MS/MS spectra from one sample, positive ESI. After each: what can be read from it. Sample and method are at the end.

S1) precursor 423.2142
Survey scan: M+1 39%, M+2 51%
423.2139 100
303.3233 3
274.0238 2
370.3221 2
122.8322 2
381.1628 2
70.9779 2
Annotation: Ion formula probably C24H32NaO5+. This ion alone may not settle the call. RT = 4.4 min CE 23.

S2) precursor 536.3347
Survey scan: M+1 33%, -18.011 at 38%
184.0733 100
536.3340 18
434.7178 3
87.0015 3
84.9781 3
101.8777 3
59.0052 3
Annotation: Probably PC 18:1, C26H50NO8P, as [M+H]+. Estimated probability 0.74. RT = 4.4 min CE 23.
Peaks:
536.3340: precursor
184.0733: C5H15NO4P+

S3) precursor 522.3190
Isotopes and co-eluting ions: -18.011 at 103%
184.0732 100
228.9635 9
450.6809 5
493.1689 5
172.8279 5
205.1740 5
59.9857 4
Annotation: Ion formula probably C25H49NO8P+. Class: Glycerophospholipids. Estimated probability 0.73. RT = 4.4 min CE 23.
Peaks:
184.0732: C5H15NO4P+

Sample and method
Organism: Homo sapiens
MS platform: Thermo Orbitrap Exploris 240
Preparation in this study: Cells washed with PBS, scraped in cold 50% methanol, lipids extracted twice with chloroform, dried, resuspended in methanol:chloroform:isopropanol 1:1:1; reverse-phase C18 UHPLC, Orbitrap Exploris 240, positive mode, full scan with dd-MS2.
Material: cultured fibroblast cells
Treatment: mock infection
Time: 48 hours post infection
Strain: HFF-hTERT fibroblasts
Run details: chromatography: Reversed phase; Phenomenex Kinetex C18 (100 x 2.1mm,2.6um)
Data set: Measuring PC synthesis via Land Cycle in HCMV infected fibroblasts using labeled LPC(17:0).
